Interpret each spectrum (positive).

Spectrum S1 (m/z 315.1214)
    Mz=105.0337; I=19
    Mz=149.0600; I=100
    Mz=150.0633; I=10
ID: [M+H]+ of C18H18O5, probably Diethylene glycol dibenzoate, O=C(OCCOCCOC(=O)c1ccccc1)c1ccccc1. Confidence 0.84. RT = 290 s.
Structure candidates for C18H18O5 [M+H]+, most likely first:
Diethylene glycol dibenzoate, O=C(OCCOCCOC(=O)c1ccccc1)c1ccccc1, p=0.84
not listed, p=0.16
Peak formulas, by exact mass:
m/z 105.0337 C7H5O+ benzoyl
m/z 149.0600 C9H9O2+ (piece *CCOC(=O)c1ccccc1)

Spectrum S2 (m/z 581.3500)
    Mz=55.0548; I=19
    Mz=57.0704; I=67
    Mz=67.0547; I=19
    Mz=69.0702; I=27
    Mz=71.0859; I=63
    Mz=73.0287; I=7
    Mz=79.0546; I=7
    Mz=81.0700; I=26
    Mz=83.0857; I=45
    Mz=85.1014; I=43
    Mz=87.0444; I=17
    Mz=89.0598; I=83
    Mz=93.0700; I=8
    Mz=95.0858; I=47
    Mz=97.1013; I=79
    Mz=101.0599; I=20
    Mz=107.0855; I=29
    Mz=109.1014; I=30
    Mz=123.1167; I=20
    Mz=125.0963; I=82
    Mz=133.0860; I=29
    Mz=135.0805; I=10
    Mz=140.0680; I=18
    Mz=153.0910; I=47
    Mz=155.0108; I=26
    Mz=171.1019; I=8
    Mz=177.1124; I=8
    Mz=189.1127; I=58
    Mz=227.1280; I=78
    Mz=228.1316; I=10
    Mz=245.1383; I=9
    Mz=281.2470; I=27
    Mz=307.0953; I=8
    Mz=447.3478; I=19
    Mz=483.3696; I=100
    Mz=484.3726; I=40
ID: Fragments with one fitting formula: 171.1019 C9H15O3+, 125.0963 C8H13O+, 123.1167 C9H15+, 109.1014 C8H13+, 107.0855 C8H11+, 101.0599 C5H9O2+, 97.1013 C7H13+, 95.0858 C7H11+, 93.0700 C7H9+, 89.0598 C4H9O2+, 87.0444 C4H7O2+, 85.1014 C6H13+, 83.0857 C6H11+, 81.0700 C6H9+, 79.0546 C6H7+, 73.0287 C3H5O2+, 71.0859 C5H11+, 69.0702 C5H9+, 67.0547 C5H7+, 57.0704 C4H9+, 55.0548 C4H7+. Often a marker: 89.0598 (polyethylene glycol unit); isomers are possible. Tentative formulas, best first: C32H53O7S+ (92% of fragment height). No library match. RT = 292 s

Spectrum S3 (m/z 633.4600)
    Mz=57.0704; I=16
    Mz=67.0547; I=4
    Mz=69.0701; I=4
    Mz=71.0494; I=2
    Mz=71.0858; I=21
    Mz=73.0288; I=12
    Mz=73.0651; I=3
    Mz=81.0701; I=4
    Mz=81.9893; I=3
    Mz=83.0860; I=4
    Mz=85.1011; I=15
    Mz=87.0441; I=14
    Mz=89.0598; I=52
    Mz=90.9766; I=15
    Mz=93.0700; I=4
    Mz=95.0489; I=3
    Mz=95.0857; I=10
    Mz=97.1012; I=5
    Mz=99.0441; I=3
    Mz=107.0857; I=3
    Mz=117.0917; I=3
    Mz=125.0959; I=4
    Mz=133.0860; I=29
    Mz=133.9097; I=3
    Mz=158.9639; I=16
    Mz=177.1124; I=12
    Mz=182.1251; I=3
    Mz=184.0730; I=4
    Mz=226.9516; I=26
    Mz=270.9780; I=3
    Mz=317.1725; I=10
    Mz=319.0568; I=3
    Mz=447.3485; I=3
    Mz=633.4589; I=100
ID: Fragments with one fitting formula: 117.0917 C6H13O2+, 107.0857 C8H11+, 97.1012 C7H13+, 95.0857 C7H11+, 93.0700 C7H9+, 89.0598 C4H9O2+, 87.0441 C4H7O2+, 85.1011 C6H13+, 83.0860 C6H11+, 81.0701 C6H9+, 73.0651 C4H9O+, 73.0288 C3H5O2+, 71.0858 C5H11+, 69.0701 C5H9+, 67.0547 C5H7+, 57.0704 C4H9+. Often a marker: 89.0598 (polyethylene glycol unit); isomers are possible. Formula: undetermined. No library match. RT = 289 s

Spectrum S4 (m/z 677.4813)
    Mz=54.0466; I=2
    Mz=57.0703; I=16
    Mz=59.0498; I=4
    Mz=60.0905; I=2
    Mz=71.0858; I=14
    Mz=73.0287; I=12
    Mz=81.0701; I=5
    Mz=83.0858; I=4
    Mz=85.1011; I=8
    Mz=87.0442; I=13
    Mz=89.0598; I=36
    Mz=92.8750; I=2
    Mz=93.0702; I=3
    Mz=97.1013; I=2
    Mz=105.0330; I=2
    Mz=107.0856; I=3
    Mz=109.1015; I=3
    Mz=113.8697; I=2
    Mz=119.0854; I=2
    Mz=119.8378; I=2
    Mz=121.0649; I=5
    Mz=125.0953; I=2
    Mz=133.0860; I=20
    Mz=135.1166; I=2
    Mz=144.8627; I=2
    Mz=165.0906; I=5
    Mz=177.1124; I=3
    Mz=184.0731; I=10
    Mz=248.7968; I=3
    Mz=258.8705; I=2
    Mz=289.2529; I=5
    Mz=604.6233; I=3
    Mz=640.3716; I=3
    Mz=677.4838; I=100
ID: Fragments with one fitting formula: 135.1166 C10H15+, 121.0649 C8H9O+, 119.0854 C9H11+, 109.1015 C8H13+, 107.0856 C8H11+, 97.1013 C7H13+, 93.0702 C7H9+, 89.0598 C4H9O2+, 87.0442 C4H7O2+, 85.1011 C6H13+, 83.0858 C6H11+, 81.0701 C6H9+, 73.0287 C3H5O2+, 71.0858 C5H11+, 59.0498 C3H7O+, 57.0703 C4H9+. Often a marker: 89.0598 (polyethylene glycol unit); isomers are possible. Tentative formulas, best first: C36H69O11+ (94% of fragment height). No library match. RT = 291 s

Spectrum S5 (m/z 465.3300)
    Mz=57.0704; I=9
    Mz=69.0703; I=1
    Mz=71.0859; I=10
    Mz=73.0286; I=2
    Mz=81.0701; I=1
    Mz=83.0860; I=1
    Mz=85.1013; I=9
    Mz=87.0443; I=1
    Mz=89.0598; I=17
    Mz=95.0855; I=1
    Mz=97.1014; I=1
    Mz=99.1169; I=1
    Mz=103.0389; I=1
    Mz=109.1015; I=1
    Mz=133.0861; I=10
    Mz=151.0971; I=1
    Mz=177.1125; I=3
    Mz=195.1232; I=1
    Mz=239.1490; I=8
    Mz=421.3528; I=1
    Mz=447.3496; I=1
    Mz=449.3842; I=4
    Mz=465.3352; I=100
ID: Fragments with one fitting formula: 133.0861 C6H13O3+, 99.1169 C7H15+, 95.0855 C7H11+, 89.0598 C4H9O2+, 85.1013 C6H13+, 83.0860 C6H11+, 81.0701 C6H9+, 73.0286 C3H5O2+, 71.0859 C5H11+, 69.0703 C5H9+, 57.0704 C4H9+. Often a marker: 133.0861 (polyethylene glycol unit), 89.0598 (polyethylene glycol unit); isomers are possible. Formula: undetermined. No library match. RT = 294 s

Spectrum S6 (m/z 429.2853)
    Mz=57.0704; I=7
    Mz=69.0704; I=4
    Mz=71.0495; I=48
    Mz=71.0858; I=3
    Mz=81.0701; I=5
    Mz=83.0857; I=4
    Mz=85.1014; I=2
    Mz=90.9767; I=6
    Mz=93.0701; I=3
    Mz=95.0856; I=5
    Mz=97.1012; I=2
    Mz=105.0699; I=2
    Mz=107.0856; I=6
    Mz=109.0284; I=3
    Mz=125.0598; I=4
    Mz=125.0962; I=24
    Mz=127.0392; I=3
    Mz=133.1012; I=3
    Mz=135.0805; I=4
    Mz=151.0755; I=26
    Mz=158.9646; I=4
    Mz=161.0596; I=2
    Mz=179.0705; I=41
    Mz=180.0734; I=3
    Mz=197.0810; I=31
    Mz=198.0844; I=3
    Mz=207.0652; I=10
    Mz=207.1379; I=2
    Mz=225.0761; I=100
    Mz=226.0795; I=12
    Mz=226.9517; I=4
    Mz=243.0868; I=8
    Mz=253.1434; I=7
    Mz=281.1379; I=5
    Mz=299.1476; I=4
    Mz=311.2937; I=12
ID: Ion C23H41O7+, likely [M+H]+ of C23H40O7; structure open. Confidence 0.88. RT = 291 s.
Peak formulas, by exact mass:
m/z 57.0704 C4H9+
m/z 71.0495 C4H7O+
m/z 81.0701 C6H9+
m/z 95.0856 C7H11+
m/z 107.0856 C8H11+
m/z 125.0962 C8H13O+
m/z 135.0805 C9H11O+
m/z 151.0755 C9H11O2+
m/z 179.0705 C10H11O3+
m/z 197.0810 C10H13O4+
m/z 207.0652 C11H11O4+
m/z 225.0761 C11H13O5+
m/z 243.0868 C11H15O6+
m/z 253.1434 C14H21O4+
m/z 311.2937 C20H39O2+

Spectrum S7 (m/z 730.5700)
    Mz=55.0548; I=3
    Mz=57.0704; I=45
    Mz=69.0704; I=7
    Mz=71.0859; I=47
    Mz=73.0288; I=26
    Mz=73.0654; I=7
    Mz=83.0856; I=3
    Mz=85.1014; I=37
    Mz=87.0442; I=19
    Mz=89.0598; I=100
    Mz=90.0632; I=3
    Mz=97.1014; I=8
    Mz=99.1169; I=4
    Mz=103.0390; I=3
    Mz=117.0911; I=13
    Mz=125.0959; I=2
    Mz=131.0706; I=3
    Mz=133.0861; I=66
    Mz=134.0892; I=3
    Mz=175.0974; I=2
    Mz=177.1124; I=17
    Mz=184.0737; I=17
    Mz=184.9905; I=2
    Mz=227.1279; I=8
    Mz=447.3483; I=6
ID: [M+NH4]+ of C37H76O12; a weak lead is CCCCCCCCCCCCCCCOCCOCCOCCOCCOCCOCCOCCOCCOCCOCCOCCO or something close to it. Confidence 0.51. RT = 290 s.
Structure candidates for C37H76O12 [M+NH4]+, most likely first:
CCCCCCCCCCCCCCCOCCOCCOCCOCCOCCOCCOCCOCCOCCOCCOCCO, p=0.51
not listed, p=0.49
Peak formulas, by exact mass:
m/z 57.0704 C4H9+
m/z 69.0704 C5H9+
m/z 71.0859 C5H11+
m/z 73.0288 C3H5O2+
m/z 73.0654 C4H9O+
m/z 85.1014 C6H13+
m/z 87.0442 C4H7O2+
m/z 89.0598 C4H9O2+
m/z 97.1014 C7H13+
m/z 117.0911 C6H13O2+
m/z 133.0861 C6H13O3+
m/z 177.1124 C8H17O4+
m/z 184.0737 C9H12O4+•
m/z 227.1279 C12H19O4+

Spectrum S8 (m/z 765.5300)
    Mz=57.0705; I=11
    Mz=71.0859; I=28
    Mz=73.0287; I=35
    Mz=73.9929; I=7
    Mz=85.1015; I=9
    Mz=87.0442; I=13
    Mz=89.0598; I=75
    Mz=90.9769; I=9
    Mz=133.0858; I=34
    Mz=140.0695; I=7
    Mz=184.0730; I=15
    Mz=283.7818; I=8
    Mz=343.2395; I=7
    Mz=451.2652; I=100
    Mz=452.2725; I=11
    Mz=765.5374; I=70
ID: Ion formula probably C38H78NaO13+. Another ion of the same compound would help confirm this. Confidence 0.55. RT = 289 s.
Peak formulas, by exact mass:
m/z 57.0705 C4H9+
m/z 71.0859 C5H11+
m/z 73.0287 C3H5O2+
m/z 85.1015 C6H13+
m/z 87.0442 C4H7O2+
m/z 89.0598 C4H9O2+
m/z 133.0858 C6H13O3+
m/z 184.0730 C9H12O4+•
m/z 765.5374 C38H78NaO13+ (precursor)

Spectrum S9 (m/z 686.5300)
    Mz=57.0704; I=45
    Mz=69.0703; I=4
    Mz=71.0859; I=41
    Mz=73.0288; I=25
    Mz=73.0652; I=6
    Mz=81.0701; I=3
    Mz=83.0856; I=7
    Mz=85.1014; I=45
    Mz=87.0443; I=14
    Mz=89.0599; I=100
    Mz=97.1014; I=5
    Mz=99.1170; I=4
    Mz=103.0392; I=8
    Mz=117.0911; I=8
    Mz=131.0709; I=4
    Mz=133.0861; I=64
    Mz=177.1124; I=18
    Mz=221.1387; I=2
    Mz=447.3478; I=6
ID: Fragments with one fitting formula: 133.0861 C6H13O3+, 103.0392 C4H7O3+, 97.1014 C7H13+, 89.0599 C4H9O2+, 87.0443 C4H7O2+, 85.1014 C6H13+, 83.0856 C6H11+, 73.0652 C4H9O+, 73.0288 C3H5O2+, 71.0859 C5H11+, 57.0704 C4H9+. Often a marker: 133.0861 (polyethylene glycol unit), 89.0599 (polyethylene glycol unit); isomers are possible. Formula: undetermined. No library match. RT = 290 s

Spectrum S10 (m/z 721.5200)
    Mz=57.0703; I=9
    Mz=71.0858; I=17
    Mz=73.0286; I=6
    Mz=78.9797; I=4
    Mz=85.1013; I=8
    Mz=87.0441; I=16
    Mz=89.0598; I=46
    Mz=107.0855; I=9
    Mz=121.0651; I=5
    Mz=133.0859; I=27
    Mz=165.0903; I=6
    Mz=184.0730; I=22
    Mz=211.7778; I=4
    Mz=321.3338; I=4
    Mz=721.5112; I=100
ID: Fragments with one fitting formula: 121.0651 C8H9O+, 107.0855 C8H11+, 89.0598 C4H9O2+, 87.0441 C4H7O2+, 85.1013 C6H13+, 73.0286 C3H5O2+, 71.0858 C5H11+, 57.0703 C4H9+. Often a marker: 89.0598 (polyethylene glycol unit); isomers are possible. Formula: undetermined. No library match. RT = 290 s

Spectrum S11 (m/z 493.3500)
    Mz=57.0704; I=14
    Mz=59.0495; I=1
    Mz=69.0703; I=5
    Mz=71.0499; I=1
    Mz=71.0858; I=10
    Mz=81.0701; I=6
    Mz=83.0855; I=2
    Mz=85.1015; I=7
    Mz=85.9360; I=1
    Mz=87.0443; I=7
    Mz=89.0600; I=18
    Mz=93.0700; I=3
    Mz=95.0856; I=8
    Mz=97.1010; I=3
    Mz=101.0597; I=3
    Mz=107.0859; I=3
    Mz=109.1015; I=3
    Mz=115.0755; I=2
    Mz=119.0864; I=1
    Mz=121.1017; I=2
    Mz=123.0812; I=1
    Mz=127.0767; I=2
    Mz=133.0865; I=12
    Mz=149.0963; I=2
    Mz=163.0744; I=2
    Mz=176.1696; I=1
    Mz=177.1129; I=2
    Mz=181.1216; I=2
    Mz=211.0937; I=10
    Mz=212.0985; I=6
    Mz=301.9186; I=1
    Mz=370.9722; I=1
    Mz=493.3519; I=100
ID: Fragments with one fitting formula: 149.0963 C10H13O+, 133.0865 C6H13O3+, 121.1017 C9H13+, 119.0864 C9H11+, 115.0755 C6H11O2+, 109.1015 C8H13+, 107.0859 C8H11+, 97.1010 C7H13+, 95.0856 C7H11+, 93.0700 C7H9+, 89.0600 C4H9O2+, 87.0443 C4H7O2+, 85.1015 C6H13+, 83.0855 C6H11+, 81.0701 C6H9+, 71.0858 C5H11+, 71.0499 C4H7O+, 69.0703 C5H9+, 59.0495 C3H7O+, 57.0704 C4H9+. Often a marker: 133.0865 (polyethylene glycol unit), 89.0600 (polyethylene glycol unit); isomers are possible. Formula: undetermined. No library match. RT = 292 s

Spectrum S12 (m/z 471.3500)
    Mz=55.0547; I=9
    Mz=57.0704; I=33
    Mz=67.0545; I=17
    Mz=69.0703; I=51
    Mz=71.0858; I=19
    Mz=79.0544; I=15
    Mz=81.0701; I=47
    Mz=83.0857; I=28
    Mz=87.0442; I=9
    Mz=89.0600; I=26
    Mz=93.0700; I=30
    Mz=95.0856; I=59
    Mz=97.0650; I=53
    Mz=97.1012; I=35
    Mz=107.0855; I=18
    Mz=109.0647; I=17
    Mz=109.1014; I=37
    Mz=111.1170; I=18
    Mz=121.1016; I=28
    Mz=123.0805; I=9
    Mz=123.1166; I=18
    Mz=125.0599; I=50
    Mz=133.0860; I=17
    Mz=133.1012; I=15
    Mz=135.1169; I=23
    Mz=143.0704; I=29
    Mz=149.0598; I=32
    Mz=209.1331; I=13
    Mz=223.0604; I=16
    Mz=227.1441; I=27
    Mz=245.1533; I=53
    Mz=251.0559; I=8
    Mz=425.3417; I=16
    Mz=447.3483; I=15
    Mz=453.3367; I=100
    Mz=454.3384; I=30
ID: Fragments with one fitting formula: 135.1169 C10H15+, 133.1012 C10H13+, 125.0599 C7H9O2+, 123.1166 C9H15+, 121.1016 C9H13+, 111.1170 C8H15+, 109.1014 C8H13+, 107.0855 C8H11+, 97.1012 C7H13+, 97.0650 C6H9O+, 95.0856 C7H11+, 93.0700 C7H9+, 89.0600 C4H9O2+, 87.0442 C4H7O2+, 83.0857 C6H11+, 81.0701 C6H9+, 79.0544 C6H7+, 71.0858 C5H11+, 69.0703 C5H9+, 67.0545 C5H7+, 57.0704 C4H9+, 55.0547 C4H7+. Often a marker: 89.0600 (polyethylene glycol unit); isomers are possible. Formula: undetermined. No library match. RT = 294 s

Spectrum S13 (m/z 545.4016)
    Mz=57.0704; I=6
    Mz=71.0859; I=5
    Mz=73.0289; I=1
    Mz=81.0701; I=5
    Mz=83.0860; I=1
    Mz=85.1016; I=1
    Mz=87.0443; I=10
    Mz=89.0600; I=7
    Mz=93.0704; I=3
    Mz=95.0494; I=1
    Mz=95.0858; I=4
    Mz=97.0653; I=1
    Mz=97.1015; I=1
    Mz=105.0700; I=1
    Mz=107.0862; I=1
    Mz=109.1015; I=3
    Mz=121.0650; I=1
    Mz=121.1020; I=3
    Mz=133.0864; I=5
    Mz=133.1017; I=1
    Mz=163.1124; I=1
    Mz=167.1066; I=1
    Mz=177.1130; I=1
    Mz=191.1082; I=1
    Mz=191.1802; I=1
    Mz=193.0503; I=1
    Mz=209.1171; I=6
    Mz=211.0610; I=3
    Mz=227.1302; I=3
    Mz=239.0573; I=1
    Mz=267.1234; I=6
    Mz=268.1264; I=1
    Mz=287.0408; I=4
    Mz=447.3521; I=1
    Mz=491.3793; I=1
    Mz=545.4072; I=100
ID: Fragments with one fitting formula: 163.1124 C11H15O+, 133.1017 C10H13+, 133.0864 C6H13O3+, 121.1020 C9H13+, 121.0650 C8H9O+, 109.1015 C8H13+, 107.0862 C8H11+, 105.0700 C8H9+, 97.1015 C7H13+, 97.0653 C6H9O+, 95.0858 C7H11+, 95.0494 C6H7O+, 93.0704 C7H9+, 89.0600 C4H9O2+, 87.0443 C4H7O2+, 85.1016 C6H13+, 83.0860 C6H11+, 81.0701 C6H9+, 73.0289 C3H5O2+, 71.0859 C5H11+, 57.0704 C4H9+. Often a marker: 133.0864 (polyethylene glycol unit), 89.0600 (polyethylene glycol unit); isomers are possible. Formula: undetermined. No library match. RT = 288 s

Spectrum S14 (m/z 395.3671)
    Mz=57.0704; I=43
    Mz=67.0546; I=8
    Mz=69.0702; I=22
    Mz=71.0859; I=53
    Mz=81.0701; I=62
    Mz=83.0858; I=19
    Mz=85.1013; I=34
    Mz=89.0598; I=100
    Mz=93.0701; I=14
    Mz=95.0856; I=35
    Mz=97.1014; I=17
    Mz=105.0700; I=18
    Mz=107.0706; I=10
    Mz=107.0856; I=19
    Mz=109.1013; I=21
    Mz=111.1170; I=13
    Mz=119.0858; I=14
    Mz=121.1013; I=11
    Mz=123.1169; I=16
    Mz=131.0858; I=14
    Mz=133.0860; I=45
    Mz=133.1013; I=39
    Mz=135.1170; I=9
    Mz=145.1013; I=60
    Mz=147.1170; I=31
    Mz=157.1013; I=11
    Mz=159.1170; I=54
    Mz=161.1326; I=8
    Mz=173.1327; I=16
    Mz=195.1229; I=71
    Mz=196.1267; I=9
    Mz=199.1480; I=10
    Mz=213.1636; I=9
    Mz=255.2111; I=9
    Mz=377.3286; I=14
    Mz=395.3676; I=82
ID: Ion formula probably C29H47+. Confidence 0.57. RT = 293 s.
Peak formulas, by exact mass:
m/z 57.0704 C4H9+
m/z 67.0546 C5H7+
m/z 69.0702 C5H9+
m/z 71.0859 C5H11+
m/z 81.0701 C6H9+
m/z 83.0858 C6H11+
m/z 85.1013 C6H13+
m/z 93.0701 C7H9+
m/z 95.0856 C7H11+
m/z 97.1014 C7H13+
m/z 105.0700 C8H9+
m/z 107.0856 C8H11+
m/z 109.1013 C8H13+
m/z 111.1170 C8H15+
m/z 119.0858 C9H11+
m/z 121.1013 C9H13+
m/z 123.1169 C9H15+
m/z 131.0858 C10H11+
m/z 133.1013 C10H13+
m/z 135.1170 C10H15+
m/z 145.1013 C11H13+
m/z 147.1170 C11H15+
m/z 157.1013 C12H13+
m/z 159.1170 C12H15+
m/z 161.1326 C12H17+
m/z 173.1327 C13H17+
m/z 199.1480 C15H19+
m/z 213.1636 C16H21+
m/z 255.2111 C19H27+
m/z 395.3676 C29H47+ (precursor)

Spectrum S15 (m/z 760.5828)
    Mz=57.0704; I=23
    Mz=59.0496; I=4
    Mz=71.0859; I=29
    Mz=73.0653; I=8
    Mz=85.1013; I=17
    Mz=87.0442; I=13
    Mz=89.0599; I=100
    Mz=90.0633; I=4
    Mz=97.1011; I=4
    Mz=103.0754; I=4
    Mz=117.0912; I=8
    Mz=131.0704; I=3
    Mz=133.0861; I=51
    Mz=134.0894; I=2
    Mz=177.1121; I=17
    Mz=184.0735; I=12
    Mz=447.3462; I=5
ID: [M+NH4]+ of C38H78O13; a weak lead is CCCCCCCCCCCCCCOCCOCCOCCOCCOCCOCCOCCOCCOCCOCCOCCOCCO or something close to it. Confidence 0.53. RT = 294 s.
Structure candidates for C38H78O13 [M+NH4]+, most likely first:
CCCCCCCCCCCCCCOCCOCCOCCOCCOCCOCCOCCOCCOCCOCCOCCOCCO, p=0.53
not listed, p=0.47
Peak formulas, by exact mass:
m/z 57.0704 C4H9+
m/z 71.0859 C5H11+
m/z 73.0653 C4H9O+
m/z 85.1013 C6H13+
m/z 87.0442 C4H7O2+
m/z 89.0599 C4H9O2+
m/z 97.1011 C7H13+
m/z 117.0912 C6H13O2+
m/z 133.0861 C6H13O3+
m/z 177.1121 C8H17O4+
m/z 184.0735 C9H12O4+•

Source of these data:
Source: Homo sapiens
Acquired on: Q Exactive
Sample metadata: extract: ethanol-water (9:1); time: day 5; material: oral cavity swab; method: C18 reverse phase, positive ESI, Q Exactive
Repository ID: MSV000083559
